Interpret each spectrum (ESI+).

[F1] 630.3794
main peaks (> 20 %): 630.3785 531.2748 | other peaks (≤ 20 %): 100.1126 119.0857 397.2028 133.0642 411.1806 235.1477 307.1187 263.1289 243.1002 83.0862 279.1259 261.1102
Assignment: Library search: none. Ranked ion formulas (unconfirmed): C39H52NO6+ (score 0.50, explains 93%). Low-mass fragments fit 119.0857 C9H11+, 100.1126 C6H14N+. Observed at 3.5 min.

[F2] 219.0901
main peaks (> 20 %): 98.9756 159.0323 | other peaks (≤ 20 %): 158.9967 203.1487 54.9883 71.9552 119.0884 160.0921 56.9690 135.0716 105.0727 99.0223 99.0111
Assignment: Reads as metal adduct ion. Observed at 3.5 min.

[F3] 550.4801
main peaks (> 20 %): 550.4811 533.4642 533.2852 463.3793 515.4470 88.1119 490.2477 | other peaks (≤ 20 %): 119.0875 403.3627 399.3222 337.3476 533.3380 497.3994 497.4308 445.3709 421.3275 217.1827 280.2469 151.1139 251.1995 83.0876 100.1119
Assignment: Best ion formula, uncertain: C34H64NO4+. This scan alone may not settle the call. Observed at 3.5 min.

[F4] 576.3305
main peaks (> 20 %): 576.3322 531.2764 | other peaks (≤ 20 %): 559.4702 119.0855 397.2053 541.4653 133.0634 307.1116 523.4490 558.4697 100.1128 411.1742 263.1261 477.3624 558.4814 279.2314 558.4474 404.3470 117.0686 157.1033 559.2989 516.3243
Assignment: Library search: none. No confident formula. Low-mass fragments fit 119.0855 C9H11+, 100.1128 C6H14N+. Observed at 3.5 min.

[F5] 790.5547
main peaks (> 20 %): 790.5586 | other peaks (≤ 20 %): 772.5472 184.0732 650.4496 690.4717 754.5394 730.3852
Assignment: Best ion formula, uncertain: C42H81NO10P+. Class: Glycerophospholipids. Observed at 3.5 min.
Assigned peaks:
- 184.0732 C5H15NO4P+
- 772.5472 C42H79NO9P+
- 790.5586 C42H81NO10P+ precursor

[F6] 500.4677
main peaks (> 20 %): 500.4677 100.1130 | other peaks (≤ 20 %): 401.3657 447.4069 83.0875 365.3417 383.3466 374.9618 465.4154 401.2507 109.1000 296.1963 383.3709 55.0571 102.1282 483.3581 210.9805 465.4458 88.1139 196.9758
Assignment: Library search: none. Ranked ion formulas (unconfirmed): C30H62NO4+ (score 0.59, explains 42%). Low-mass fragments fit 100.1130 C6H14N+. Observed at 3.6 min.

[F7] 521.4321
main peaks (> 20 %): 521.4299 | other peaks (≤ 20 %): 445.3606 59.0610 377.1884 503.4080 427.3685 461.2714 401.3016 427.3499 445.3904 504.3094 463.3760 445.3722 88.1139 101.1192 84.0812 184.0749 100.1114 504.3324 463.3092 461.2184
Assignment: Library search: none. No confident formula. Low-mass fragments fit 100.1114 C6H14N+, 84.0812 C5H10N+, 59.0610 C2H7N2+. Observed at 3.6 min.

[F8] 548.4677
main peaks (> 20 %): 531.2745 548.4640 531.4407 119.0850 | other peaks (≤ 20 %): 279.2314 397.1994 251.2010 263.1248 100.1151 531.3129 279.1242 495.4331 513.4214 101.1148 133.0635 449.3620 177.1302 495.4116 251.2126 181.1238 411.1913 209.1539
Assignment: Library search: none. No confident formula. Mass differences fit NH3 to 531.4407. Low-mass fragments fit 119.0850 C9H11+. Observed at 3.6 min.

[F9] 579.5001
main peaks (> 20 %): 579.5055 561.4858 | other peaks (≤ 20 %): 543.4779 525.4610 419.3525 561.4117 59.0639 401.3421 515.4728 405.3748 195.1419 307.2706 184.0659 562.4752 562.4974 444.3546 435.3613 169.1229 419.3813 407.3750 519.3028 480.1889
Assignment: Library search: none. Ranked ion formulas (unconfirmed): C36H67O5+ (score 0.90, explains 43%). Top candidate: [M+H]+ of C36H66O5. If C36H67O5+: fragment formulas: 561.4858 C36H65O4+, 543.4779 C36H63O3+, 419.3525 C27H47O3+, 405.3748 C27H49O2+, 169.1229 C10H17O2+. Mass differences fit 2 H2O to 543.4779. Observed at 3.6 min.

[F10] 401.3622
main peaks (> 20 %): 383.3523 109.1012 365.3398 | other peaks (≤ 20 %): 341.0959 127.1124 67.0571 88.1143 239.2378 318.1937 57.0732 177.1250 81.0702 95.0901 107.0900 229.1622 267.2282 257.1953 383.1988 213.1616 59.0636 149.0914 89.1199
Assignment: Best ion formula, uncertain: C24H49O4+. Another ion of the same compound would help confirm this. Observed at 3.6 min.
Assigned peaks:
- 109.1012 C8H13+
- 127.1124 C8H15O+
- 239.2378 C16H31O+
- 383.3523 C24H47O3+

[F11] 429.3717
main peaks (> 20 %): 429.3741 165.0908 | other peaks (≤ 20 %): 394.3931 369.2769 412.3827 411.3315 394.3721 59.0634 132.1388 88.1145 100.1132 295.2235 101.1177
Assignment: Best ion formula, uncertain: C29H49O2+. This scan alone may not settle the call. Observed at 3.6 min.

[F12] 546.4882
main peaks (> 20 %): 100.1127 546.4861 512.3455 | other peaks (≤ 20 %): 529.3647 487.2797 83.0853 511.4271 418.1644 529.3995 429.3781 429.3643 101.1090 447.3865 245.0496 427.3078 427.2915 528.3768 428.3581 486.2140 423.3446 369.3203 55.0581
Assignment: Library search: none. Ranked ion formulas (unconfirmed): C35H64NO3+ (score 0.18, explains 28%). Low-mass fragments fit 100.1127 C6H14N+, 83.0853 C6H11+. Observed at 3.6 min.

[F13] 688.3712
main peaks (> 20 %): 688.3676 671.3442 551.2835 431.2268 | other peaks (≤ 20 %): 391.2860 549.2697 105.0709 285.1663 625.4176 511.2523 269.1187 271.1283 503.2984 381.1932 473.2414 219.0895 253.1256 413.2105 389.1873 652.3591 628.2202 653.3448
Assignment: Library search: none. No confident formula. Mass differences fit NH3 to 671.3442. Low-mass fragments fit 105.0709 C8H9+. Observed at 3.6 min.

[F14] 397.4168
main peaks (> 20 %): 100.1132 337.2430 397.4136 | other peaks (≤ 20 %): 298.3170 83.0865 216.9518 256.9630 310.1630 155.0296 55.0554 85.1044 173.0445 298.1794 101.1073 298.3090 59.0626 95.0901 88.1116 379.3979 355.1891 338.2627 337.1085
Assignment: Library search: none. No confident formula. Low-mass fragments fit 100.1132 C6H14N+, 83.0865 C6H11+. Observed at 3.6 min.

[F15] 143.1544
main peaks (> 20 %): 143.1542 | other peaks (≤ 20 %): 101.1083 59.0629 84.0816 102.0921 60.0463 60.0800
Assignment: C8H19N2+; most likely C8H18N2 as [M+H]+. No structure assigned. Class: Organonitrogen compounds. Observed at 3.7 min.
Candidates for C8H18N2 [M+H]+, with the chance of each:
- 0.06 N,N'-di(propan-2-yl)ethene-1,2-diamine, CC(C)NC=CNC(C)C
- 0.06 N,N'-di(propan-2-yl)ethanimidamide, CC(=NC(C)C)NC(C)C
- 0.88 not listed
Assigned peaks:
- 84.0816 C5H10N+
- 101.1083 C5H13N2+
- 143.1542 C8H19N2+ precursor

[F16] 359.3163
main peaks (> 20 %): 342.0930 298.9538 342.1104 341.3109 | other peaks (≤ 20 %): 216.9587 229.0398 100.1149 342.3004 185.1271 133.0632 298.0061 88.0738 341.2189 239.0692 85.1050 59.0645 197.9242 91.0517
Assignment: The ion is C21H43O4+. This scan alone may not settle the call. Some main peaks are unassigned, so the spectrum may be mixed. Observed at 3.7 min.

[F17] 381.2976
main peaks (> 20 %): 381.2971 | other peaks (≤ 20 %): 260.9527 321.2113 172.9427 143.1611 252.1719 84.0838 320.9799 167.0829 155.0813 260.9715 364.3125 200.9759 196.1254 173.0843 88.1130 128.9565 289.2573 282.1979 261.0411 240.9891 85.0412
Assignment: The ion is C21H42NaO4+. Another ion of the same compound would help confirm this. Observed at 3.7 min.

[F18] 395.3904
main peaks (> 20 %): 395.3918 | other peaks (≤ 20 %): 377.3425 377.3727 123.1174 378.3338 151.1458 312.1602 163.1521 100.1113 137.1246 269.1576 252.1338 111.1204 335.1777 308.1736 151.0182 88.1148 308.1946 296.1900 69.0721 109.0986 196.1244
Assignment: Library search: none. No confident formula. Low-mass fragments fit 123.1174 C9H15+. Observed at 3.7 min.

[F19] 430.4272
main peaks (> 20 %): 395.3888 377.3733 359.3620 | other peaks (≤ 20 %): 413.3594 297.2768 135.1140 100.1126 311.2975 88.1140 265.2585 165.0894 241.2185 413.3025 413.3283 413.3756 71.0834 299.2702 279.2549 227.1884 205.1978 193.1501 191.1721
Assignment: C26H56NO3+; most likely C26H52O3 as [M+NH4]+. No structure assigned. This scan alone may not settle the call. Observed at 3.7 min.
Candidates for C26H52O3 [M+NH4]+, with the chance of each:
- 0.05 18-hydroxyhexacosanoic acid, CCCCCCCCC(O)CCCCCCCCCCCCCCCCC(=O)O
- 0.04 17-hydroxyhexacosanoic acid, CCCCCCCCCC(O)CCCCCCCCCCCCCCCC(=O)O
- 0.04 16-hydroxyhexacosanoic acid, CCCCCCCCCCC(O)CCCCCCCCCCCCCCC(=O)O
- 0.04 20-hydroxyhexacosanoic acid, CCCCCCC(O)CCCCCCCCCCCCCCCCCCC(=O)O
- 0.04 9-hydroxyhexacosanoic acid, CCCCCCCCCCCCCCCCCC(O)CCCCCCCC(=O)O
- 0.79 not listed
Assigned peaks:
- 395.3888 C26H51O2+

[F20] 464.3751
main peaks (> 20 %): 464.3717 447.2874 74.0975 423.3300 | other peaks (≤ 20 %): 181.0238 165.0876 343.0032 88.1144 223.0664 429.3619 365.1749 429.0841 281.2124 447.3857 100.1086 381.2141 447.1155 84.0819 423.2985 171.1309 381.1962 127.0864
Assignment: Best ion formula, uncertain: C28H50NO4+. This scan alone may not settle the call. Observed at 3.7 min.

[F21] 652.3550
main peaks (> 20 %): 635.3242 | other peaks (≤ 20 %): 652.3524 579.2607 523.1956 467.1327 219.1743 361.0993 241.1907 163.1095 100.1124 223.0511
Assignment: Best ion formula, uncertain: C34H56NO7P2+. Observed at 3.7 min.
Assigned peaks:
- 635.3242 C34H53O7P2+
- 652.3524 C34H56NO7P2+ precursor

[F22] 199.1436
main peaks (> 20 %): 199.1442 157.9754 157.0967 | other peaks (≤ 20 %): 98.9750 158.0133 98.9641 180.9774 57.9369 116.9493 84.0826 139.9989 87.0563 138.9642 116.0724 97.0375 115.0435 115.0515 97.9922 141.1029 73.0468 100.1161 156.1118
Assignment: Best ion formula, uncertain: C10H19N2O2+. The call may need more than this one scan. Observed at 3.7 min.

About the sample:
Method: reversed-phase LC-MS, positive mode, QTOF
Run type: pooled QC
Project: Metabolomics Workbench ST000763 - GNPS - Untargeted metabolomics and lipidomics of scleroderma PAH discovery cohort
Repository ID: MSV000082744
